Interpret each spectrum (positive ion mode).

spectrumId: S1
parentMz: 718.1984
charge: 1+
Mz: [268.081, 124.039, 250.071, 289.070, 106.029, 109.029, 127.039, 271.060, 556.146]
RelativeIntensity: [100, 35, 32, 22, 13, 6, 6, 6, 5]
ann: ["C12H14NO6+", "C6H6NO2+", "C12H12NO5+", "C15H13O6+", "C6H4NO+", "C6H5O2+", "C6H7O3+", "C15H11O5+", "C27H26NO12+"]
Annotation: C33H36NO17+; most likely C33H35NO17 as [M+H]+. No structure assigned. Retention 3.8 min.

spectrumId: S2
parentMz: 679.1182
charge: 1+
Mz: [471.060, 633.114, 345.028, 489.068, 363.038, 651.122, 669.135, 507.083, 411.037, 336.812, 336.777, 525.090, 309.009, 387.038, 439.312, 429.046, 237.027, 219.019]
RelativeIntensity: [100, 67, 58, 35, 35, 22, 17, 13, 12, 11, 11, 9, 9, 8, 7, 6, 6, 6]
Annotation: Neutral losses: CO to 651.122, CH2O2 to 633.114. Formula: undetermined. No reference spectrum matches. Retention 3.7 min.

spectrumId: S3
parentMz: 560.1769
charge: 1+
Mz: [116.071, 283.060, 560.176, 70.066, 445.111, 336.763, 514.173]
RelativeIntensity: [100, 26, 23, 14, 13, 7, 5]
ann: ["C5H10NO2+", "C16H11O5+", "C27H30NO12+ precursor", "C4H8N+", null, null, "C26H28NO10+ loss of CH2O2"]
Annotation: Best ion formula, uncertain: C27H30NO12+. Retention 3.7 min.

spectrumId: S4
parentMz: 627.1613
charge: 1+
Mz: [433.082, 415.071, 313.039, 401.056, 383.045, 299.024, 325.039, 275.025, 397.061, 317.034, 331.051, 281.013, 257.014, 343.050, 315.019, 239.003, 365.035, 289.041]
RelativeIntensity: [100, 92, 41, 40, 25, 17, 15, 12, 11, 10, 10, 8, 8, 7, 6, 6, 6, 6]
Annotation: Ranked ion formulas (unconfirmed): C24H35O17S+ (100% of fragment height). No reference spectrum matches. Retention 1.9 min.

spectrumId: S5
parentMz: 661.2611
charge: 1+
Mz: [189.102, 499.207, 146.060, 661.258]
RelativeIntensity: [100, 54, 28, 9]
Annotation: Neutral losses: C6H10O5 to 499.207. Ranked ion formulas (unconfirmed): C32H41N2O13+ (80% of fragment height). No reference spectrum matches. Retention 3.5 min.

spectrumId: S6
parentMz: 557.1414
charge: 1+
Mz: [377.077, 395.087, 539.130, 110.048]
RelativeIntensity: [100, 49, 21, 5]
ann: ["C20H13N2O6+", "C20H15N2O7+", "C26H23N2O11+ loss of H2O", null]
Annotation: C26H25N2O12+; most likely C26H24N2O12 as [M+H]+. No structure assigned. Retention 4.0 min.

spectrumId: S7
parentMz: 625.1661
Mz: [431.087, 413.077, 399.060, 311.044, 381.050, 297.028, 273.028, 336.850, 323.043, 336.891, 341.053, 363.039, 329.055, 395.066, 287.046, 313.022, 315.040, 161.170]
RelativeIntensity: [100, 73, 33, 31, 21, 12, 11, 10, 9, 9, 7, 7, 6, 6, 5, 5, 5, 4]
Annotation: Ranked ion formulas (unconfirmed): C30H29N2O13+ (85% of fragment height). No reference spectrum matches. Retention 1.9 min.

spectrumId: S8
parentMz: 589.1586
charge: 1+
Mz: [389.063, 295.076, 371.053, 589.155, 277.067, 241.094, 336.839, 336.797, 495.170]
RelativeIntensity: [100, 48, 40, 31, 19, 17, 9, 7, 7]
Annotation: Ranked ion formulas (unconfirmed): C32H26N2NaO8+ (65% of fragment height). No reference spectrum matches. Retention 3.2 min.

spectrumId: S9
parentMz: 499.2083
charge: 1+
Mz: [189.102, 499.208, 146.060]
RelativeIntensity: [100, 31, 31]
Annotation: Ranked ion formulas (unconfirmed): C26H31N2O8+ (76% of fragment height). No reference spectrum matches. Retention 3.6 min.

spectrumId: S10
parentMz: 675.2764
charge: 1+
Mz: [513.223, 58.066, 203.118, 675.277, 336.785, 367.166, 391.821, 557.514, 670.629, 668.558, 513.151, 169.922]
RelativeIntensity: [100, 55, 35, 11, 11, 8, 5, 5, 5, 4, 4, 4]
ann: ["C27H33N2O8+", "C3H8N+", "C12H15N2O+", "C33H43N2O13+ precursor", null, "C21H23N2O4+", null, null, null, null, "C25H25N2O10+", null]
Annotation: Best ion formula, uncertain: C33H43N2O13+. Another ion of the same compound would help confirm this. Retention 3.6 min.

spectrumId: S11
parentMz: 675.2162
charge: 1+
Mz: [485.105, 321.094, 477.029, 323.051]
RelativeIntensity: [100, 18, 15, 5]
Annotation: Ranked ion formulas (unconfirmed): C33H36N2NaO12+ (70% of fragment height). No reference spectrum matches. Retention 3.7 min.

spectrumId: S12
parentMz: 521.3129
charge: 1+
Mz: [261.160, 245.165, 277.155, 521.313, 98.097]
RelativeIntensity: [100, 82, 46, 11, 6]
ann: ["C15H21N2O2+", "C15H21N2O+", "C15H21N2O3+", "C30H41N4O4+ precursor", "C6H12N+"]
Annotation: Best ion formula, uncertain: C30H41N4O4+. Retention 1.9 min.

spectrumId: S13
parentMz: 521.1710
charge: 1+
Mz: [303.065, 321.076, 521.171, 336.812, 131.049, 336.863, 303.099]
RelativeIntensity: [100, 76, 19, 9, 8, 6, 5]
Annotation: Ranked ion formulas (unconfirmed): C31H25N2O6+ (62% of fragment height). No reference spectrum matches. Retention 3.2 min.

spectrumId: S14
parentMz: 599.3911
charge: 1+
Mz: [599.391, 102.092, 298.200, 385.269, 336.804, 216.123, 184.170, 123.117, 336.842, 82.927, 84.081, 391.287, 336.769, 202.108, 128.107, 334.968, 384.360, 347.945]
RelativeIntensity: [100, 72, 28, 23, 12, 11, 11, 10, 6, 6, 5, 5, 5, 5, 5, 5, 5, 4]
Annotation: Fragments with one fitting formula: 128.107 C7H14NO+, 123.117 C9H15+, 102.092 C5H12NO+, 84.081 C5H10N+. Formula: undetermined. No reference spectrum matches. Retention 3.9 min.

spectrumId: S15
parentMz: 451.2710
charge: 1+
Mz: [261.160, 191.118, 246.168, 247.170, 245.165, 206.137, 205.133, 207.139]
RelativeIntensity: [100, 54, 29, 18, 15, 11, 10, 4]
ann: ["C15H21N2O2+", "C11H15N2O+", null, "C16H23O2+", "C15H21N2O+", null, "C12H17N2O+", null]
Annotation: Best ion formula, uncertain: C26H35N4O3+. Retention 1.9 min.

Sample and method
Species: Genista tinctoria
Instrument: Orbitrap Fusion
Setting: botanical garden, adult live plants
Study: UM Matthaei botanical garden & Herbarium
